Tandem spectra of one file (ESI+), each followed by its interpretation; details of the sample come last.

{"spectrum_id": "S1", "selected_ion_mz": 811.6661, "peak_list": [[86.0963, 3], [184.0733, 100, "C5H15NO4P+"], [185.0766, 14]]}
Result: Tentatively the lipid SM 42:3;O2 (C47H91N2O6P, [M+H]+). (p = 0.58) The spectrum may be mixed. RT = 711 s Collision energy 30.

{"spectrum_id": "S2", "selected_ion_mz": 770.5693, "peak_list": [[109.1019, 10, "C8H13+"], [137.1526, 8], [146.9827, 19], [170.0580, 20, "C4H13NO4P+"], [184.0736, 100, "C5H15NO4P+"], [552.3879, 8], [601.5204, 76, "C42H67NO+•"], [647.5026, 10, "C39H70NO4P+•"]]}
Result: [M+H]+ of C43H80NO8P; a weak lead is PE-NMe2(18:2(9Z,12Z)/18:1(9Z)), CCCCCC=CCC=CCCCCCCCC(=O)OCC(COP(=O)(O)OCCN(C)C)OC(=O)CCCCCCCC=CCCCCCCCC or something close to it. (p = 0.52). RT = 716 s Collision energy 30.

{"spectrum_id": "S3", "selected_ion_mz": 482.4055, "peak_list": [[89.0596, 100], [133.0862, 60], [283.1739, 53, "C12H27O7+"], [445.9071, 35]]}
Result: C25H56NO7+; most likely C25H52O7 as [M+NH4]+. No structure assigned. This scan alone may not settle the call. (p = 0.92). RT = 715 s Collision energy 30.
Structure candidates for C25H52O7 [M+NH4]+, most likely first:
- 30% CCCCCCCCCCCCCOCCOCCOCCOCCOCCOCCO
- 4% CCCCCCCCCCCC(C)OCCOCCOCCOCCOCCOCCO (in silico)
- 3% CC(C)CCCCCCCCCCOCCOCCOCCOCCOCCOCCO
- 63% not listed

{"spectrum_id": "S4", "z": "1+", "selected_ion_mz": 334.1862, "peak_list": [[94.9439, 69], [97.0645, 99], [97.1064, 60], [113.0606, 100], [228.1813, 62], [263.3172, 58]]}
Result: Composition C15H28NO7+; not identified further. This scan alone may not settle the call. RT = 708 s Collision energy 30.

{"spectrum_id": "S5", "selected_ion_mz": 392.2281, "peak_list": [[57.0698, 9, "C4H9+"], [71.0855, 8, "C5H11+"], [149.0231, 100, "C8H5O3+"], [150.0263, 39], [167.0344, 9, "C8H7O4+"], [324.2323, 10], [324.2863, 7]]}
Result: Ion formula probably C18H34NO8+. This spectrum alone may not be enough to confirm it. (p = 0.73) The spectrum may be mixed. RT = 710 s Collision energy 30.

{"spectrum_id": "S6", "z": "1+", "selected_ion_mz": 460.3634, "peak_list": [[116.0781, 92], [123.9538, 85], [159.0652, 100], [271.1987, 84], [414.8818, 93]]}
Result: Ion formula probably C25H50NO6+. This scan alone may not settle the call. Some main peaks are unassigned, so the spectrum may be mixed. RT = 710 s Collision energy 30.

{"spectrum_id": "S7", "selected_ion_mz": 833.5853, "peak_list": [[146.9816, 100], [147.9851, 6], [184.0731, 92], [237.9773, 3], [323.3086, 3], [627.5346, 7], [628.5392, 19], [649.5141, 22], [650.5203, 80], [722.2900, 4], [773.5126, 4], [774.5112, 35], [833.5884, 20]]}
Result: Composition C46H84NNaO8P+; not identified further. Class: Glycerophospholipids. The selected precursor is its M+1 isotope peak. (p = 0.95). RT = 716 s Collision energy 30.

{"spectrum_id": "S8", "selected_ion_mz": 820.5872, "peak_list": [[86.0964, 6, "C5H12N+"], [184.0732, 100, "C5H15NO4P+"], [435.4501, 4], [604.5389, 11]]}
Result: C47H83NO8P+; most likely C47H82NO8P as [M+H]+. No structure assigned. (p = 0.71). RT = 716 s Collision energy 30.

{"spectrum_id": "S9", "z": "1+", "selected_ion_mz": 433.4769, "peak_list": [[57.0699, 68, "C4H9+"], [69.0701, 76, "C5H9+"], [71.0856, 100, "C5H11+"], [83.0854, 55, "C6H11+"], [85.1013, 66, "C6H13+"], [97.1010, 60, "C7H13+"], [111.1169, 43, "C8H15+"], [113.0604, 39], [149.8531, 40], [268.9041, 37], [326.3285, 36]]}
Result: Ion formula probably C31H61+. This scan alone may not settle the call. (p = 0.83). RT = 710 s Collision energy 30.

{"spectrum_id": "S10", "selected_ion_mz": 794.5677, "peak_list": [[86.0965, 21, "C5H12N+"], [93.0659, 5], [146.9817, 55, "C2H5NaO4P+"], [149.1312, 5], [184.0732, 100], [324.0982, 5], [326.0658, 6], [589.5205, 18, "C41H67NO+•"], [611.5030, 37, "C40H67O4+"], [735.4904, 17, "C40H73NaO8P+ loss of C3H9N"], [794.5714, 19, "C43H82NNaO8P+ precursor"]]}
Result: Ion formula probably C43H82NNaO8P+. (p = 0.67). RT = 714 s Collision energy 30.

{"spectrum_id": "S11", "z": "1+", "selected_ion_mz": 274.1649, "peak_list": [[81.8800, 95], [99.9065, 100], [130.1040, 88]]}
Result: Ion formula probably C13H24NO5+. This scan alone may not settle the call. Some main peaks are unassigned, so the spectrum may be mixed. RT = 716 s Collision energy 30.

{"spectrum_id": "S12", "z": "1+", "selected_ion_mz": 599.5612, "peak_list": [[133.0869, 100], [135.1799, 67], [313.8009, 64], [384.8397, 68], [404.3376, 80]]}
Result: Ion formula probably C37H75O5+. This scan alone may not settle the call. Some main peaks are unassigned, so the spectrum may be mixed. RT = 710 s Collision energy 30.

{"spectrum_id": "S13", "selected_ion_mz": 392.2282, "peak_list": [[71.0858, 17, "C5H11+"], [149.0229, 100, "C8H5O3+"], [150.0271, 41], [167.0340, 10, "C8H7O4+"], [199.0679, 7]]}
Result: [M+NH4]+ of C18H30O8; a weak lead is CCC=CCC1C(CC(=O)O)CCC1OC1OC(CO)C(O)C(O)C1O or something close to it. This spectrum alone may not be enough to confirm it. (p = 0.51) The spectrum may be mixed. RT = 716 s Collision energy 30.
Structure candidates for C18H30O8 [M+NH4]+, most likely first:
- 27% CCC=CCC1C(CC(=O)O)CCC1OC1OC(CO)C(O)C(O)C1O
- 4% CCC=CCC1CCC(OC2OC(CO)C(O)C(O)C2O)C1CC(=O)O
- 69% not listed

{"spectrum_id": "S14", "z": "1+", "selected_ion_mz": 279.1591, "peak_list": [[54.9704, 8], [67.9466, 8], [89.1219, 7], [113.1003, 9], [149.0233, 100, "C8H5O3+"]]}
Result: Ion formula probably C16H23O4+. (p = 0.89). RT = 713 s Collision energy 30.
Structure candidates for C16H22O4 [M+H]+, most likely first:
- 26% Dibutyl phthalate, CCCCOC(=O)c1ccccc1C(=O)OCCCC
- 4% Octyl hydrogen phthalate, CCCCCCCCOC(=O)c1ccccc1C(=O)O
- 4% Diisobutyl phthalate, CC(C)COC(=O)c1ccccc1C(=O)OCC(C)C
- 66% not listed

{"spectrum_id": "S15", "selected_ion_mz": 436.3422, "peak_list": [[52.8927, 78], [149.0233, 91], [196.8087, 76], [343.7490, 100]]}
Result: Composition C26H46NO4+; not identified further. This scan alone may not settle the call. Some main peaks are unassigned, so the spectrum may be mixed. The spectrum may be mixed. RT = 712 s Collision energy 30.

{"spectrum_id": "S16", "z": "1+", "selected_ion_mz": 746.5698, "peak_list": [[184.0733, 100, "C5H15NO4P+"]]}
Result: C41H81NO8P+; most likely C41H80NO8P as [M+H]+. No structure assigned. (p = 0.89). RT = 711 s Collision energy 30.

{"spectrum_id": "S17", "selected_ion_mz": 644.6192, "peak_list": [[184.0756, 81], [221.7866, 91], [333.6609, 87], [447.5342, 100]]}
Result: Reads as inorganic or metal-containing ion. (p = 0.65). RT = 710 s Collision energy 30.

{"spectrum_id": "S18", "z": "1+", "selected_ion_mz": 613.5402, "peak_list": [[67.0541, 12, "C5H7+"], [81.0698, 27, "C6H9+"], [83.0491, 28, "C5H7O+"], [91.0536, 13, "C7H7+"], [95.0854, 24, "C7H11+"], [97.1011, 19, "C7H13+"], [113.0596, 100, "C6H9O2+"], [117.9335, 10], [133.0858, 14], [133.1010, 11, "C10H13+"], [173.0812, 33, "C8H13O4+"]]}
Result: C37H73O6+; most likely C37H72O6 as [M+H]+. No structure assigned. (p = 0.90). RT = 716 s Collision energy 30.
Structure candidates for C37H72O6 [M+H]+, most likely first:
- 47% CC(CCCCCCCCCCCCCCCCCCCCCCCCCCCCC(=O)O)OC1OC(C)C(O)CC1O
- 53% not listed

{"spectrum_id": "S19", "z": "1+", "selected_ion_mz": 279.1593, "peak_list": [[106.9461, 10], [149.0230, 100, "C8H5O3+"], [248.1291, 8]]}
Result: Ion formula probably C16H23O4+. (p = 0.89). RT = 707 s Collision energy 30.
Structure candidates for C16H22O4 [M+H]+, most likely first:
- 26% Dibutyl phthalate, CCCCOC(=O)c1ccccc1C(=O)OCCCC
- 5% Diisobutyl phthalate, CC(C)COC(=O)c1ccccc1C(=O)OCC(C)C
- 4% Octyl hydrogen phthalate, CCCCCCCCOC(=O)c1ccccc1C(=O)O
- 65% not listed

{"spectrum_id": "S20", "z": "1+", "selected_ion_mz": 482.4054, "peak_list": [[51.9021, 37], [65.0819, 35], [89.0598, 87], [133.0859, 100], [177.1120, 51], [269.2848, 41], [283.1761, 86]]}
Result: [M+NH4]+ of C25H52O7; a weak lead is CCCCCCCCCCCCCOCCOCCOCCOCCOCCOCCO or something close to it. (p = 0.52). RT = 708 s Collision energy 30.
Structure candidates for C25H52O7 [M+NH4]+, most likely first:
- 44% CCCCCCCCCCCCCOCCOCCOCCOCCOCCOCCO
- 56% not listed

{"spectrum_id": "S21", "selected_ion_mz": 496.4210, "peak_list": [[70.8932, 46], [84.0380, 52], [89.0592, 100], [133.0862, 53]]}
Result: C26H58NO7+; most likely C26H54O7 as [M+NH4]+. No structure assigned. This scan alone may not settle the call. (p = 0.90). RT = 708 s Collision energy 30.
Structure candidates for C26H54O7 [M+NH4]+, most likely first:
- 34% 3,6,9,12,15,18-Hexaoxadotriacontan-1-ol, CCCCCCCCCCCCCCOCCOCCOCCOCCOCCOCCO
- 66% not listed

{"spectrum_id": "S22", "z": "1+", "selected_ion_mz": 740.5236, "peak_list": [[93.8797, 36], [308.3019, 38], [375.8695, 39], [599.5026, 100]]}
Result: Ion formula probably C41H75NO8P+. This scan alone may not settle the call. Some main peaks are unassigned, so the spectrum may be mixed. RT = 710 s Collision energy 30.

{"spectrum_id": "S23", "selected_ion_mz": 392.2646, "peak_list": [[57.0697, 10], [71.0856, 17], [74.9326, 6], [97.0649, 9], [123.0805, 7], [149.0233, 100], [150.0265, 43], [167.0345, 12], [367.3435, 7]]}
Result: Small ions: 123.0805 C8H11O+, 97.0649 C6H9O+, 71.0856 C5H11+, 57.0697 C4H9+. The spectrum may be mixed. RT = 707 s Collision energy 30.

{"spectrum_id": "S24", "selected_ion_mz": 780.5917, "peak_list": [[86.0966, 13, "C5H12N+"], [146.9821, 26], [184.0729, 100, "C5H15NO4P+"], [442.8642, 12], [591.5372, 12, "C41H69NO+•"]]}
Result: Ion formula probably C45H83NO7P+. The spectrum may be mixed. RT = 715 s Collision energy 30.

{"spectrum_id": "S25", "z": "1+", "selected_ion_mz": 570.4579, "peak_list": [[89.0597, 100, "C4H9O2+"], [128.1466, 35], [133.0858, 68, "C6H13O3+"], [134.9034, 34], [177.1127, 43, "C8H17O4+"], [472.5365, 35]]}
Result: C29H64NO9+; most likely C29H60O9 as [M+NH4]+. No structure assigned. (p = 0.89). RT = 713 s Collision energy 30.
Structure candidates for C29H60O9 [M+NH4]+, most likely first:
- 30% CCCCCCCCCCCCCOCCOCCOCCOCCOCCOCCOCCOCCO
- 5% CC(C)CCCCCCCCCCOCCOCCOCCOCCOCCOCCOCCOCCO
- 4% CCCCCCCCCCCCOCC(C)OCCOCCOCCOCCOCCOCCOCCO
- 61% not listed

{"spectrum_id": "S26", "z": "1+", "selected_ion_mz": 822.6004, "peak_list": [[86.0963, 3], [184.0734, 100, "C5H15NO4P+"]]}
Result: C47H85NO8P+; most likely C47H84NO8P as [M+H]+. No structure assigned. (p = 0.90). RT = 716 s Collision energy 30.

{"spectrum_id": "S27", "z": "1+", "selected_ion_mz": 680.5245, "peak_list": [[117.0703, 70, "C9H9+"], [119.0850, 81, "C9H11+"], [159.9162, 59], [359.2611, 77, "C26H33N+•"], [361.2738, 100, "C23H37O3+"], [449.9146, 56]]}
Result: Ion formula probably C43H70NO5+. (p = 0.72). RT = 710 s Collision energy 30.

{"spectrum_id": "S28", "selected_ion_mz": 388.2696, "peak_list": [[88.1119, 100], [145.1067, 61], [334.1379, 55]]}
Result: Ion formula probably C20H38NO6+. This ion alone may not settle the call. The spectrum may be mixed. RT = 709 s Collision energy 30.

{"spectrum_id": "S29", "selected_ion_mz": 744.5546, "peak_list": [[170.0566, 31, "C4H13NO4P+"], [184.0736, 100, "C5H15NO4P+"], [575.5060, 72, "C40H65NO+•"], [690.8301, 25], [722.9725, 26]]}
Result: Ion formula probably C41H79NO8P+. This scan alone may not settle the call. (p = 0.70). RT = 709 s Collision energy 30.

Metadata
Organism or sample type: Caenorhabditis elegans
Mass spectrometer: Thermo Orbitrap ID-X Tribrid
Genotype: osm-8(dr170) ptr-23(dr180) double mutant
Time: day 1 adult
Medium: NGM plates with OP50, 51 mM NaCl
Material: whole worms (day 1 adults)
Method: positive mode lipidomics, C18
Sample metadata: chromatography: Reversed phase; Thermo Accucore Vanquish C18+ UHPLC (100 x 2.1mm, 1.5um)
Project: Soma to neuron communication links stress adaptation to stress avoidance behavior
